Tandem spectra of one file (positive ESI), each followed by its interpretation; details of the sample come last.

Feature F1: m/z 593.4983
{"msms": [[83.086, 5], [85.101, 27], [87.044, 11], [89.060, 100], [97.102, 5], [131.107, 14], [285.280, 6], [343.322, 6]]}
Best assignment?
Ion C33H69O8+, likely [M+H]+ of C33H68O8; structure open. Class: Organooxygen compounds. Confidence 0.88. RT 8.5 min.
Structure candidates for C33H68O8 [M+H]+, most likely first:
- 0.10 CCCCCCCCCCCCCCCOCC(C)OCC(C)OCC(C)OCC(C)OCCOCCOCCO
- 0.09 CCCCCCCCCCCCCCOCC(C)OCC(C)OCC(C)OCC(C)OCC(C)OCCOCCO
- 0.81 none of these

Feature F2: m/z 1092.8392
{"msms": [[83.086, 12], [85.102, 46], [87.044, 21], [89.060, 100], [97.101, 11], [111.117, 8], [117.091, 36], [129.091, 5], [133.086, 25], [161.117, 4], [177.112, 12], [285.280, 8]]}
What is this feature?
Small ions: 133.086 C6H13O3+, 117.091 C6H13O2+, 111.117 C8H15+, 97.101 C7H13+, 89.060 C4H9O2+, 87.044 C4H7O2+, 85.102 C6H13+, 83.086 C6H11+. Possible markers: 133.086 (polyethylene glycol unit), 89.060 (polyethylene glycol unit). RT 8.5 min.

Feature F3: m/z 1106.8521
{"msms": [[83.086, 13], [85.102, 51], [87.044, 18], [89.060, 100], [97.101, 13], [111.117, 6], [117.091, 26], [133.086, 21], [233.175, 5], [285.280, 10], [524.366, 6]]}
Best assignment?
Small ions: 133.086 C6H13O3+, 117.091 C6H13O2+, 111.117 C8H15+, 97.101 C7H13+, 89.060 C4H9O2+, 87.044 C4H7O2+, 85.102 C6H13+, 83.086 C6H11+. Possible markers: 133.086 (polyethylene glycol unit), 89.060 (polyethylene glycol unit). RT 8.7 min.

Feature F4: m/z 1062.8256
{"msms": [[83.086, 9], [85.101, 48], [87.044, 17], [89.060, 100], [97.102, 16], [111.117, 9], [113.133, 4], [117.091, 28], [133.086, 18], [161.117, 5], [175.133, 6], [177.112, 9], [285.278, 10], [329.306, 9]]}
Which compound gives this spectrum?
Small ions: 133.086 C6H13O3+, 117.091 C6H13O2+, 111.117 C8H15+, 97.102 C7H13+, 89.060 C4H9O2+, 87.044 C4H7O2+, 85.101 C6H13+, 83.086 C6H11+. Possible markers: 133.086 (polyethylene glycol unit), 89.060 (polyethylene glycol unit). RT 8.7 min.

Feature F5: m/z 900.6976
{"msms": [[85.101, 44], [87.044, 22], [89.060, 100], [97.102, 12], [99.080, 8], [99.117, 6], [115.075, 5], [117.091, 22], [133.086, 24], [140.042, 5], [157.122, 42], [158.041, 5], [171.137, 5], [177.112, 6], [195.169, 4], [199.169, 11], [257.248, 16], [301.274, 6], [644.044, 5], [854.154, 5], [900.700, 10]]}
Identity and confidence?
Small ions: 157.122 C9H17O2+, 133.086 C6H13O3+, 117.091 C6H13O2+, 99.080 C6H11O+, 97.102 C7H13+, 89.060 C4H9O2+, 87.044 C4H7O2+, 85.101 C6H13+. Possible markers: 133.086 (polyethylene glycol unit), 89.060 (polyethylene glycol unit). RT 8.8 min.

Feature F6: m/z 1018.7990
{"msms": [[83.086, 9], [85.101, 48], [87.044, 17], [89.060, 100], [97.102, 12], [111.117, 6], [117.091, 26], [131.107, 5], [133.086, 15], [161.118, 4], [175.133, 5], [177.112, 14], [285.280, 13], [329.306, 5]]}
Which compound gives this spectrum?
Ion C53H112NO16+, likely [M+NH4]+ of C53H108O16; structure open. Confidence 0.73. RT 8.8 min.

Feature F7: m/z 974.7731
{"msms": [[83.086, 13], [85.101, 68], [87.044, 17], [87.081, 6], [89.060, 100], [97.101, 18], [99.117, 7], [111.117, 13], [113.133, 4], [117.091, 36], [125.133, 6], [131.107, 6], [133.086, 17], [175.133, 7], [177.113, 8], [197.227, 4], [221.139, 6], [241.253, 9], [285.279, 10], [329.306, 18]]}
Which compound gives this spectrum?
Small ions: 133.086 C6H13O3+, 117.091 C6H13O2+, 111.117 C8H15+, 97.101 C7H13+, 89.060 C4H9O2+, 87.044 C4H7O2+, 85.101 C6H13+, 83.086 C6H11+. Possible markers: 133.086 (polyethylene glycol unit), 89.060 (polyethylene glycol unit). RT 8.8 min.

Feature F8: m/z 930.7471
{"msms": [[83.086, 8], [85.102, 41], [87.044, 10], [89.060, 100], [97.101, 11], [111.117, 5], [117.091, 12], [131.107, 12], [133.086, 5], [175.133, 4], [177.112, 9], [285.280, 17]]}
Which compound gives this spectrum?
Tentative composition C49H104NO14+. Confidence 0.81. RT 8.9 min.

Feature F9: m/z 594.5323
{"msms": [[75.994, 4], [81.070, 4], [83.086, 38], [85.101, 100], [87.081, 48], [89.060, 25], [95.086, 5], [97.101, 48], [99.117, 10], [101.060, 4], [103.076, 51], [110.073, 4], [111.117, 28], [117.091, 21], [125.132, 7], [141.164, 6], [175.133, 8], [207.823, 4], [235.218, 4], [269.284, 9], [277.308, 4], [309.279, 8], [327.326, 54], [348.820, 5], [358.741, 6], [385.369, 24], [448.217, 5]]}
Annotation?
Small ions: 117.091 C6H13O2+, 111.117 C8H15+, 103.076 C5H11O2+, 97.101 C7H13+, 89.060 C4H9O2+, 87.081 C5H11O+, 85.101 C6H13+, 83.086 C6H11+. Possible markers: 89.060 (polyethylene glycol unit). RT 8.9 min.

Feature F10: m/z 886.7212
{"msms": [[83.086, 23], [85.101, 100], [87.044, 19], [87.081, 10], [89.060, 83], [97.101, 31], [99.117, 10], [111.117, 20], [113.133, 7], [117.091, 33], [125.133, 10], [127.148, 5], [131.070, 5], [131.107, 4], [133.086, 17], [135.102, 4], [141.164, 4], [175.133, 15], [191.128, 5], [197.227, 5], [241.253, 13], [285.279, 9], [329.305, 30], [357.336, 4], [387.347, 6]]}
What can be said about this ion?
[M+NH4]+ of C47H96O13; a weak lead is CCCCCCCCCCCCCCCCCCOCCOCCOCCOCCOCCOCCOCCOCCOCCOCCOCCOCCOCCCCC or something close to it. Class: Organooxygen compounds. Confidence 0.51. RT 8.9 min.

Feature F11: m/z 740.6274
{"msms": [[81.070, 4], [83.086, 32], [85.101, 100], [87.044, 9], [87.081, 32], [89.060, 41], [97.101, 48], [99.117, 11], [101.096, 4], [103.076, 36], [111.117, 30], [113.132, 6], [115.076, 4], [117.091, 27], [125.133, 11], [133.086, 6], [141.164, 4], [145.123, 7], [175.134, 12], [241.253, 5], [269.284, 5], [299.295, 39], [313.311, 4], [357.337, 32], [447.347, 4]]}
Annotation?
Ion C40H86NO10+, likely [M+NH4]+ of C40H82O10; structure open. Confidence 0.80. RT 8.9 min.

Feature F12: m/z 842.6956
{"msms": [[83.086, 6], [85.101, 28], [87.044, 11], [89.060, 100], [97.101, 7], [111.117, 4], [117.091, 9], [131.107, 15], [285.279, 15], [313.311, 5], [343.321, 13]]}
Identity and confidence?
Tentative composition C45H96NO12+. Confidence 0.61. RT 9.0 min.

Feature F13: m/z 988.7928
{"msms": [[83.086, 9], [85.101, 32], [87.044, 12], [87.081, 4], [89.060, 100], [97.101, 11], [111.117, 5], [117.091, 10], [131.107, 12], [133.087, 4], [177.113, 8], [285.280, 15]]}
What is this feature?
Small ions: 131.107 C7H15O2+, 117.091 C6H13O2+, 111.117 C8H15+, 97.101 C7H13+, 89.060 C4H9O2+, 87.044 C4H7O2+, 85.101 C6H13+, 83.086 C6H11+. Possible markers: 89.060 (polyethylene glycol unit). RT 9.0 min.

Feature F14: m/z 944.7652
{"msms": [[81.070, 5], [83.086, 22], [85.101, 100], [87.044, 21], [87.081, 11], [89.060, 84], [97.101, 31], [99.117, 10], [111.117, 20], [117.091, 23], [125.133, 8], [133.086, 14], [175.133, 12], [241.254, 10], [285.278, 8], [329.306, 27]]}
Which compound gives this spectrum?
Small ions: 133.086 C6H13O3+, 117.091 C6H13O2+, 111.117 C8H15+, 97.101 C7H13+, 89.060 C4H9O2+, 87.044 C4H7O2+, 85.101 C6H13+, 83.086 C6H11+. Possible markers: 89.060 (polyethylene glycol unit). RT 9.1 min.

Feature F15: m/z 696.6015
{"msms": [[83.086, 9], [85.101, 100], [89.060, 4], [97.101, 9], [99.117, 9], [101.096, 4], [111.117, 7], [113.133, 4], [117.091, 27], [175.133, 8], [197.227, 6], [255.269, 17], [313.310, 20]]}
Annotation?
Ion C38H82NO9+, likely [M+NH4]+ of C38H78O9; structure open. Confidence 0.89. RT 9.1 min.
Structure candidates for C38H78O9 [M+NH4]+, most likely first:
- 0.19 CCCCCCCCCCCCCCOCC(C)OCC(C)OCC(C)OCC(C)OCC(C)OCC(C)OCC(C)OCC(C)O (in silico)
- 0.81 none of these

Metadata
Study organism: Homo sapiens
Acquired on: Q Exactive
Preparation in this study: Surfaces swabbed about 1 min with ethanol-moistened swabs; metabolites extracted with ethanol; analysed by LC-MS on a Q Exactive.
Setting: house
Material: surface swab
Extract: ethanol
Project: Homechem LCMS data
Accession: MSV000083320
